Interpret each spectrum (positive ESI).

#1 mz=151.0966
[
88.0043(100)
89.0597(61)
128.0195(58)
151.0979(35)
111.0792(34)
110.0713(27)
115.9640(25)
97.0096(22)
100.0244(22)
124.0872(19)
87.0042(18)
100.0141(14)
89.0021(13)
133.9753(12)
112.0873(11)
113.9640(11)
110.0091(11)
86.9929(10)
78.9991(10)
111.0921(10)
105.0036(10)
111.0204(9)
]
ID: Composition C6H15O4+; not identified further. This scan alone may not settle the call. Some main peaks are unassigned, so the spectrum may be mixed. tR 6.3 min.

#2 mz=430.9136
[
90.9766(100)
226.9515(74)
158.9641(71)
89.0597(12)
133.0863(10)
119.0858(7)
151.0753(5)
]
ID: Probably not a sample metabolite as such: salt cluster ion, C6H6O12Na7+. tR 6.3 min.

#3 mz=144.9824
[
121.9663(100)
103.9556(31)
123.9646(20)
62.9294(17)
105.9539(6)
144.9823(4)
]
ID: Likely inorganic or metal-containing ion. tR 6.4 min.

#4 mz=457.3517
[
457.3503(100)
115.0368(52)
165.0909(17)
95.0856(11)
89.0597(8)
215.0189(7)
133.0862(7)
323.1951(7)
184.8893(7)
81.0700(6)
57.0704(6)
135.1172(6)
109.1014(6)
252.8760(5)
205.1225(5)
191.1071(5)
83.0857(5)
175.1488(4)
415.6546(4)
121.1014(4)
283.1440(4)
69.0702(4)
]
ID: Tentative composition C24H50NaO6+. Another ion of the same compound would help confirm this. tR 6.4 min.
Assigned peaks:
m/z 457.3503 C24H50NaO6+ precursor
m/z 175.1488 C13H19+
m/z 165.0909 C10H13O2+
m/z 135.1172 C10H15+
m/z 121.1014 C9H13+
m/z 115.0368 C3H8NaO3+
m/z 109.1014 C8H13+
m/z 95.0856 C7H11+
m/z 83.0857 C6H11+
m/z 81.0700 C6H9+
m/z 69.0702 C5H9+
m/z 57.0704 C4H9+

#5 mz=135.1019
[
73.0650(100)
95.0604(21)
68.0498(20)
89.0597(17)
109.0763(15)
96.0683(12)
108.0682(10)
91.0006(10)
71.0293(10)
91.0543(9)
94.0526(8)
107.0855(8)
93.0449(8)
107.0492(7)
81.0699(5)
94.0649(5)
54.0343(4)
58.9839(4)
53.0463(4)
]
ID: Likely 2-(2-Ethoxyethoxy)ethanol, CCOCCOCCO (C6H14O3, [M+H]+). Likely class: Organooxygen compounds. tR 6.4 min.
Candidates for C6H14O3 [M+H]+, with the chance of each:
74% 2-(2-Ethoxyethoxy)ethanol, CCOCCOCCO
26% not listed
Assigned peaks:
m/z 89.0597 C4H9O2+ (C2H6O lost)
m/z 81.0699 C6H9+ (3 H2O lost)
m/z 73.0650 C4H9O+ (*CCOCC)

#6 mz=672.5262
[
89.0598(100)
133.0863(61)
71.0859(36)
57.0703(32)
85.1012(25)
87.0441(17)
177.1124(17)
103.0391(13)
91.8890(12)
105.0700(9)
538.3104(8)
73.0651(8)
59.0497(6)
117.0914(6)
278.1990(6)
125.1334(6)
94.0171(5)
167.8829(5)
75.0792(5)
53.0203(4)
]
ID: [M+NH4]+ of C34H70O11; a weak lead is CCCCCCCCCCCCCCOCCOCCOCCOCCOCCOCCOCCOCCOCCOCCO or something close to it. Likely class: Organooxygen compounds. tR 6.3 min.
Candidates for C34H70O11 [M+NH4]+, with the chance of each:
58% CCCCCCCCCCCCCCOCCOCCOCCOCCOCCOCCOCCOCCOCCOCCO
42% not listed
Assigned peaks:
m/z 177.1124 C8H17O4+
m/z 133.0863 C6H13O3+
m/z 125.1334 C9H17+
m/z 117.0914 C6H13O2+
m/z 105.0700 C8H9+
m/z 103.0391 C4H7O3+
m/z 89.0598 C4H9O2+
m/z 87.0441 C4H7O2+
m/z 85.1012 C6H13+
m/z 73.0651 C4H9O+
m/z 71.0859 C5H11+
m/z 59.0497 C3H7O+
m/z 57.0703 C4H9+

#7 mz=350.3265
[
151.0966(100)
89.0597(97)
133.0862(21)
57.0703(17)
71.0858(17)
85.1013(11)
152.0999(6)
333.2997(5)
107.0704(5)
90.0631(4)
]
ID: [M+NH4]+ of C19H40O4; a weak lead is 2-[2-(2-tridecoxyethoxy)ethoxy]ethanol, CCCCCCCCCCCCCOCCOCCOCCO or something close to it. Likely class: Organooxygen compounds. tR 6.4 min.
Candidates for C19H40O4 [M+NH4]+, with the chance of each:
59% 2-[2-(2-tridecoxyethoxy)ethoxy]ethanol, CCCCCCCCCCCCCOCCOCCOCCO
7% 2-[2-[2-(11-methyldodecoxy)ethoxy]ethoxy]ethanol, CC(C)CCCCCCCCCCOCCOCCOCCO
34% not listed
Assigned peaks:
m/z 333.2997 C19H41O4+ (NH3 lost)
m/z 151.0966 C6H15O4+
m/z 107.0704 C4H11O3+
m/z 85.1013 C6H13+
m/z 71.0858 C5H11+
m/z 57.0703 C4H9+

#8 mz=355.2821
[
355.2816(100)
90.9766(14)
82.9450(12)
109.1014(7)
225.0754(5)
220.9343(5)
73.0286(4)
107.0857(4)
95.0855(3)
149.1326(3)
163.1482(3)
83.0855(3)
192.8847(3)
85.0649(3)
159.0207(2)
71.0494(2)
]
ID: Composition C19H40NaO4+; not identified further. Another ion of the same compound would help confirm this. tR 6.4 min.

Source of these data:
Source: Homo sapiens
Instrument: Q Exactive
Study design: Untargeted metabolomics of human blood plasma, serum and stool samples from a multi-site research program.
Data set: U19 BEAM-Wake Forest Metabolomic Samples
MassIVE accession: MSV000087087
